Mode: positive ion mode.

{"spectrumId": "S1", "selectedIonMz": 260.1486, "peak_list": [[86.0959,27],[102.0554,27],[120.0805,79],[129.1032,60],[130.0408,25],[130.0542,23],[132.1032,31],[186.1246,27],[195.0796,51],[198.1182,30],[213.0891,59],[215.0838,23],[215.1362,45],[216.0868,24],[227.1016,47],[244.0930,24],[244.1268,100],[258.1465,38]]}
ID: Best ion formula, uncertain: C12H22NO5+. A better scan would help confirm this. Some main peaks are unassigned, so the spectrum may be mixed. Retention time: 1.4 min.

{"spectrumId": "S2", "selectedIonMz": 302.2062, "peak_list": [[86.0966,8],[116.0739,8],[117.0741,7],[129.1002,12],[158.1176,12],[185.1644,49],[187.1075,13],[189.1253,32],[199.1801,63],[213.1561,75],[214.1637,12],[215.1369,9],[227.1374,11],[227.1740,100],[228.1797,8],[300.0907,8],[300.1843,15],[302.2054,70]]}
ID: Precursor loses C2H5NO2 to 227.1740. Fragments with one fitting formula: 86.0966 C5H12N+. Retention time: 1.4 min.

{"spectrumId": "S3", "selectedIonMz": 458.2227, "peak_list": [[183.1125,3],[185.1634,3],[187.1078,5,"C8H15N2O3+"],[201.1248,11],[215.1348,4],[217.1213,4],[228.1084,3],[228.1311,3],[229.1165,8],[230.1128,100,"C9H16N3O4+"],[231.1169,9],[232.1124,3],[244.1297,54,"C10H18N3O4+"],[245.1267,8],[373.1314,4],[439.2145,4],[456.2570,21],[458.2283,23,"precursor"]]}
ID: Ion C19H32N5O8+, likely [M+H]+ of C19H31N5O8; structure open. A better scan would help confirm this. Retention time: 1.4 min.
Chance of each structure for C19H31N5O8 [M+H]+: 11% CC(C)C(NC(=O)C(N)CCC(=O)O)C(=O)N1CCCC1C(=O)NC(CC(N)=O)C(=O)O (in silico) | 89% something else

{"spectrumId": "S4", "selectedIonMz": 350.1714, "peak_list": [[116.0465,8],[116.0703,100,"C5H10NO2+"],[136.0762,19,"C8H10NO+"],[147.0770,6,"C5H11N2O3+"],[157.0959,13,"C7H13N2O2+ (C10H11NO3 lost)"],[205.1003,27,"C16H13+ (CH11N3O5 lost)"],[207.1110,35,"C11H15N2O2+ (C6H9NO3 lost)"],[233.0954,33],[235.1065,32,"C12H15N2O3+ (C5H9NO2 lost)"],[236.1140,6],[244.1293,18,"C10H18N3O4+ (C7H6O lost)"],[245.0917,6,"C13H13N2O3+ (C4H11NO2 lost)"],[245.1266,9,"C14H17N2O2+ (C3H7NO3 lost)"],[249.1620,14,"C14H21N2O2+ (C3H3NO3 lost)"],[274.1253,9],[277.1573,17,"C15H21N2O3+ (C2H3NO2 lost)"],[348.1746,16],[350.1691,19,"precursor"]]}
ID: Ion C17H24N3O5+, likely [M+H]+ of C17H23N3O5; structure open. A better scan would help confirm this. Retention time: 1.4 min.
Chance of each structure for C17H23N3O5 [M+H]+: 17% Tyr-Ala-Pro, CC(NC(=O)C(N)Cc1ccc(O)cc1)C(=O)N1CCCC1C(=O)O | 3% Ala-Tyr-Pro, CC(N)C(=O)NC(Cc1ccc(O)cc1)C(=O)N1CCCC1C(=O)O | 80% something else

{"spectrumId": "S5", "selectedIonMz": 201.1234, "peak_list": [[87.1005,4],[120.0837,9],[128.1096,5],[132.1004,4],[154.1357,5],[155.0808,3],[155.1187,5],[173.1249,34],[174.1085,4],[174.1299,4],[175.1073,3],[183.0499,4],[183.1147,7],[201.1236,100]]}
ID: Ion formula C9H17N2O3+; adduct and structure open. A better scan would help confirm this. Retention time: 1.4 min.

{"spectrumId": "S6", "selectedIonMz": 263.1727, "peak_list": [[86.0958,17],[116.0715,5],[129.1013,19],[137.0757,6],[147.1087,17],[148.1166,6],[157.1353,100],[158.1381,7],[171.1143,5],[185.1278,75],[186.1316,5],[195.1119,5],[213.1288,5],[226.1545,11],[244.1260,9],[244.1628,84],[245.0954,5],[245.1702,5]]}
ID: Precursor loses C6H6 to 185.1278. Fragments with one fitting formula: 116.0715 C5H10NO2+, 86.0958 C5H12N+. Retention time: 1.4 min.

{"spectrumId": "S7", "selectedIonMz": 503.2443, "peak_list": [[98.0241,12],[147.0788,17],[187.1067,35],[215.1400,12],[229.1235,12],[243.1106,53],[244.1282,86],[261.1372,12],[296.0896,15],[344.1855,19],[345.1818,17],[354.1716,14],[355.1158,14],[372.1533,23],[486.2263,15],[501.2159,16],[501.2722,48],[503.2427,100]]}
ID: Fragments with one fitting formula: 98.0241 C4H4NO2+. Retention time: 1.5 min.

{"spectrumId": "S8", "selectedIonMz": 352.1846, "peak_list": [[116.0701,100,"C5H10NO2+"],[129.1016,17,"C6H13N2O+"],[136.0761,75,"C8H10NO+"],[143.1193,15,"C7H15N2O+"],[147.0722,21],[156.0729,15],[187.0705,14,"C7H11N2O4+ (C10H15NO lost)"],[189.1246,21,"C8H17N2O3+ (C9H9NO2 lost)"],[207.1140,45,"C11H15N2O2+ (C6H11NO3 lost)"],[223.1108,18,"C16H15O+ (CH11N3O4 lost)"],[235.1071,53,"C12H15N2O3+ (C5H11NO2 lost)"],[236.1039,20],[249.1587,89,"C14H21N2O2+ (C3H5NO3 lost)"],[263.1048,16],[277.1528,98,"C15H21N2O3+ (C2H5NO2 lost)"],[278.1574,23],[279.1281,14],[350.1663,25]]}
ID: Ion C17H26N3O5+, likely [M+H]+ of C17H25N3O5; structure open. A better scan would help confirm this. Retention time: 1.5 min.
Chance of each structure for C17H25N3O5 [M+H]+: 13% Tyr-Leu-Gly, CC(C)CC(NC(=O)C(N)Cc1ccc(O)cc1)C(=O)NCC(=O)O | 5% Tyr-Ile-Gly, CCC(C)C(NC(=O)C(N)Cc1ccc(O)cc1)C(=O)NCC(=O)O | 82% something else

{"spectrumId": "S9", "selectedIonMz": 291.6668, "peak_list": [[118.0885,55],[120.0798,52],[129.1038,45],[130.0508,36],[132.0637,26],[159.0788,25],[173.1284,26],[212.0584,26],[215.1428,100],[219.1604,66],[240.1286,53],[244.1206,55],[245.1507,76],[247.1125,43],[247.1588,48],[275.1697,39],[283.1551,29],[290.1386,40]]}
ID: No confident match or formula. Retention time: 1.5 min.

{"spectrumId": "S10", "selectedIonMz": 295.1283, "peak_list": [[86.0984,8],[101.0687,6],[120.0804,32,"C8H10N+ (C6H9NO5 lost)"],[129.0674,12,"C5H9N2O2+ (C9H10O3 lost)"],[131.0502,6,"C9H7O+ (C5H12N2O4 lost)"],[166.0858,81,"C9H12NO2+ (C5H7NO3 lost)"],[167.0917,10],[186.0870,7],[187.1054,22,"C8H15N2O3+ (C6H4O2 lost)"],[205.0918,6],[219.1590,6],[232.0945,12,"C13H14NO3+ (CH5NO2 lost)"],[244.1612,6],[251.1369,6,"C13H19N2O3+ (CO2 lost)"],[278.1036,15,"C14H16NO5+ (NH3 lost)"],[293.1032,6],[293.1606,16],[295.1273,100,"precursor"]]}
ID: [M+H]+ of C14H18N2O5; best candidate, uncertain: Glutamylphenylalanine, NC(CCC(=O)NC(Cc1ccccc1)C(=O)O)C(=O)O. Likely class: Carboxylic acids and derivatives. Retention time: 1.5 min.
Chance of each structure for C14H18N2O5 [M+H]+: 58% Glutamylphenylalanine, NC(CCC(=O)NC(Cc1ccccc1)C(=O)O)C(=O)O | 42% something else

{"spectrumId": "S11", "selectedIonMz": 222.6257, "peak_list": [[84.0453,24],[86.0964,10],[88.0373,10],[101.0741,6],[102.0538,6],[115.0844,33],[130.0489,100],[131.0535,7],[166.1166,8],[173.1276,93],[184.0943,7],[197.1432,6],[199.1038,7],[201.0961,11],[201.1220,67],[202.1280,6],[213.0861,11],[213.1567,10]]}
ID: Unassigned. Retention time: 1.5 min.

{"spectrumId": "S12", "selectedIonMz": 286.1744, "peak_list": [[86.0951,7,"C5H12N+"],[116.0504,8,"C8H6N+ (C5H18N2O4 lost)"],[116.0720,26,"C5H10NO2+ (C8H14N2O2 lost)"],[117.0725,8],[127.0611,7],[127.0846,14,"C6H11N2O+ (C7H13NO3 lost)"],[129.1044,26],[143.1195,8,"C7H15N2O+ (C6H9NO3 lost)"],[155.0807,44,"C7H11N2O2+ (C6H13NO2 lost)"],[157.0992,16,"C12H13+ (CH11N3O4 lost)"],[171.1056,8],[173.0860,28],[173.1287,7,"C8H17N2O2+ (C5H7NO2 lost)"],[175.1181,9],[242.1812,7],[243.1263,7],[268.1705,6],[286.1746,100,"precursor"]]}
ID: Ion C13H24N3O4+, likely [M+H]+ of C13H23N3O4; structure open. A better scan would help confirm this. Retention time: 1.5 min.
Chance of each structure for C13H23N3O4 [M+H]+: 10% Ala-Val-Pro, CC(N)C(=O)NC(C(=O)N1CCCC1C(=O)O)C(C)C | 8% Gly-Leu-Pro, CC(C)CC(NC(=O)CN)C(=O)N1CCCC1C(=O)O | 8% CC(C)CC(N)C(=O)NCC(=O)N1CCCC1C(=O)O | 6% Ile-Gly-Pro, CCC(C)C(N)C(=O)NCC(=O)N1CCCC1C(=O)O | 6% Val-Ala-Pro, CC(NC(=O)C(N)C(C)C)C(=O)N1CCCC1C(=O)O | 62% something else

{"spectrumId": "S13", "selectedIonMz": 205.0971, "peak_list": [[86.1035,2],[116.0408,2],[117.0724,2],[118.0634,3],[120.0810,3],[130.0493,3],[132.0836,2],[144.0862,2],[146.0602,14,"C9H8NO+ (C2H5NO lost)"],[155.0819,4,"C7H11N2O2+ (C4H2 lost)"],[156.0885,8],[159.0918,5,"C10H11N2+ tryptophan immonium"],[160.0748,2],[170.0598,3],[185.1271,3],[188.0705,100,"C11H10NO2+ (NH3 lost)"],[189.0780,11],[205.0965,28,"precursor"]]}
ID: [M+H]+ of C11H12N2O2, probably Tryptophan, NC(Cc1c[nH]c2ccccc12)C(=O)O. Retention time: 1.6 min.
Chance of each structure for C11H12N2O2 [M+H]+: 75% Tryptophan, NC(Cc1c[nH]c2ccccc12)C(=O)O | 25% something else

{"spectrumId": "S14", "selectedIonMz": 242.1492, "peak_list": [[84.0835,3],[86.0956,3],[113.0582,3],[115.0883,4],[116.0721,3],[123.0914,3],[130.0914,3],[147.0753,5,"C5H11N2O3+ (C6H9N lost)"],[148.0798,3],[197.1276,56,"C10H17N2O2+ (CH3NO lost)"],[198.1317,4],[201.1345,4],[225.0745,6],[225.1230,100,"C11H17N2O3+ (NH3 lost)"],[226.1296,9],[229.1521,5],[235.1164,3],[242.1504,59,"precursor"]]}
ID: [M+H]+ of C11H19N3O3; a weak lead is CC(C)CC1NC(=O)C(CCC(N)=O)NC1=O or something close to it. Likely class: Carboxylic acids and derivatives. Retention time: 1.6 min.
Chance of each structure for C11H19N3O3 [M+H]+: 70% CC(C)CC1NC(=O)C(CCC(N)=O)NC1=O | 30% something else

{"spectrumId": "S15", "selectedIonMz": 261.1436, "peak_list": [[86.0937,19],[126.0571,8],[132.1010,41,"C6H14NO2+ (C5H7NO3 lost)"],[147.1144,18,"C6H15N2O2+ (C5H6O3 lost)"],[157.1317,60,"C8H17N2O+ (C3H4O4 lost)"],[170.0604,7],[175.0844,9],[185.1276,48,"C9H17N2O2+ (C2H4O3 lost)"],[198.1145,26,"C10H16NO3+ (CH5NO2 lost)"],[203.0610,10],[203.0818,7],[215.1181,7],[226.1344,9],[235.1188,13],[244.1163,16,"C11H18NO5+ (NH3 lost)"],[244.1662,81],[245.0906,35],[261.1458,100,"precursor"]]}
ID: Ion C11H21N2O5+, likely [M+H]+ of C11H20N2O5; structure open. A better scan would help confirm this. Retention time: 1.6 min.

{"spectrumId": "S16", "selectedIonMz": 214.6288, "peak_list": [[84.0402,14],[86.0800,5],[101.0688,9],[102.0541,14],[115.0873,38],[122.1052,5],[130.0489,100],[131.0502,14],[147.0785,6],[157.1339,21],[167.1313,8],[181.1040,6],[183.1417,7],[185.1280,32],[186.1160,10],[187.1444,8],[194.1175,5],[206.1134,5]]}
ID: No annotation. Retention time: 1.6 min.

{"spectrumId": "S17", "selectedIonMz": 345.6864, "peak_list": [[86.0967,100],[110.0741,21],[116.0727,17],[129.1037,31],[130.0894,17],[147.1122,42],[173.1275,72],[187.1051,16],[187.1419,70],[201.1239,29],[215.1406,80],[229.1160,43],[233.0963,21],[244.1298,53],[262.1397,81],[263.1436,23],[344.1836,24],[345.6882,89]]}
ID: Fragments with one fitting formula: 129.1037 C6H13N2O+, 86.0967 C5H12N+. Retention time: 1.6 min.

{"spectrumId": "S18", "selectedIonMz": 552.2300, "peak_list": [[136.0760,11,"C8H10NO+"],[187.0694,3],[203.1023,100,"C8H15N2O4+"],[204.1067,10],[244.1067,2],[244.1304,5],[261.1234,2],[350.1344,7],[366.1701,5,"C22H24NO4+ (C2H10N4O6 lost)"],[367.1621,2],[550.2625,2],[552.2326,15,"precursor"]]}
ID: [M+H]+ of C24H33N5O10; a weak lead is CC(NC(=O)C(N)CC(=O)O)C(=O)NC(Cc1ccc(O)cc1)C(=O)N1CCCC1C(=O)NC(CO)C(=O)O or something close to it. Retention time: 1.6 min.
Chance of each structure for C24H33N5O10 [M+H]+: 53% CC(NC(=O)C(N)CC(=O)O)C(=O)NC(Cc1ccc(O)cc1)C(=O)N1CCCC1C(=O)NC(CO)C(=O)O | 47% something else

{"spectrumId": "S19", "selectedIonMz": 298.0967, "peak_list": [[86.0970,2],[97.0282,2],[116.0695,2],[120.0792,2],[121.0829,2],[136.0619,100,"C5H6N5+ (C6H10O3S lost)"],[137.0615,8],[145.0313,2],[163.0417,4,"C6H11O3S+ (C5H5N5 lost)"],[199.1801,3],[227.1823,3],[229.1564,3],[244.1658,5],[296.1321,2],[298.0958,72,"precursor"]]}
ID: [M+H]+ of C11H15N5O3S; a weak lead is 5'-methylthioadenosine, CSCC1OC(n2cnc3c(N)ncnc32)C(O)C1O or something close to it. Retention time: 1.7 min.

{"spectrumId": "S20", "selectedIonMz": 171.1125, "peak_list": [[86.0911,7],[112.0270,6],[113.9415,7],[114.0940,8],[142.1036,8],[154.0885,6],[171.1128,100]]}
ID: Ion formula C8H15N2O2+; adduct and structure open. A better scan would help confirm this. Retention time: 1.7 min.

{"spectrumId": "S21", "selectedIonMz": 322.1763, "peak_list": [[110.0684,3],[112.0866,2],[120.0809,52,"C8H10N+"],[121.0854,4],[129.1024,2],[130.0505,4],[185.0907,2],[219.1492,69,"C13H19N2O+ (C3H5NO3 lost)"],[220.1534,10],[223.0639,3],[223.1076,70,"C11H15N2O3+ (C5H9NO lost)"],[224.1110,12],[227.1094,2],[231.1233,4],[247.1441,100,"C14H19N2O2+ (C2H5NO2 lost)"],[248.1495,14],[320.1595,2],[322.1779,54,"precursor"]]}
ID: [M+H]+ of C16H23N3O4; probably Val-Phe-Gly, CC(C)C(N)C(=O)NC(Cc1ccccc1)C(=O)NCC(=O)O or a near isomer. Retention time: 1.7 min.
Chance of each structure for C16H23N3O4 [M+H]+: 77% Val-Phe-Gly, CC(C)C(N)C(=O)NC(Cc1ccccc1)C(=O)NCC(=O)O | 23% something else

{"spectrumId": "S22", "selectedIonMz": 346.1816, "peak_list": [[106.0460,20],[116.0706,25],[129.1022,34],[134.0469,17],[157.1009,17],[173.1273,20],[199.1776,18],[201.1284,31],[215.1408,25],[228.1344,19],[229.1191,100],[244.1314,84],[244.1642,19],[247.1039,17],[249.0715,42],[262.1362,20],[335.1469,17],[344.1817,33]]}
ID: Fragments with one fitting formula: 116.0706 C5H10NO2+. Retention time: 1.7 min.

{"spectrumId": "S23", "selectedIonMz": 411.2601, "peak_list": [[116.0691,2],[147.0762,5,"C5H11N2O3+"],[213.1234,57,"C10H17N2O3+ (C10H18N2O2 lost)"],[214.1267,6],[227.1031,4],[244.1291,100,"C10H18N3O4+ (C10H17NO lost)"],[411.2620,3,"precursor"]]}
ID: [M+H]+ of C20H34N4O5; probably CC(C)C(N)C(=O)NC(C(=O)N1CCCC1C(=O)N1CCCC1C(=O)O)C(C)C or a near isomer. Retention time: 1.7 min.
Chance of each structure for C20H34N4O5 [M+H]+: 74% CC(C)C(N)C(=O)NC(C(=O)N1CCCC1C(=O)N1CCCC1C(=O)O)C(C)C | 26% something else

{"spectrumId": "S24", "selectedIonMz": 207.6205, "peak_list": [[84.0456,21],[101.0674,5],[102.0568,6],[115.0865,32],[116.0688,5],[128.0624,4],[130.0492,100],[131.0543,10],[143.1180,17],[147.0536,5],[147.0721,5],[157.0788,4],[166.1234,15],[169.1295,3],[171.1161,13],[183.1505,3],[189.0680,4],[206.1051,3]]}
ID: No annotation. Retention time: 1.8 min.

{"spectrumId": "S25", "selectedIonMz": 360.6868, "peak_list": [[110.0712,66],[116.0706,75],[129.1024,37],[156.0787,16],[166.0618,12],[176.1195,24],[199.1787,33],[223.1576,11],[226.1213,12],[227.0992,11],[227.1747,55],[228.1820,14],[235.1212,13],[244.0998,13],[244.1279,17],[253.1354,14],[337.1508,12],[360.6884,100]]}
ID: Fragments with one fitting formula: 116.0706 C5H10NO2+. Retention time: 1.8 min.

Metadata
Source: Staphylococcus lugdunensis
Instrument: maXis
Extract: methanol
Material: bacterial culture supernatant extract
Medium: Tryptic Soy Broth
Setting: healthy human skin isolate
Project: Staphylococcus healthy skin isolates
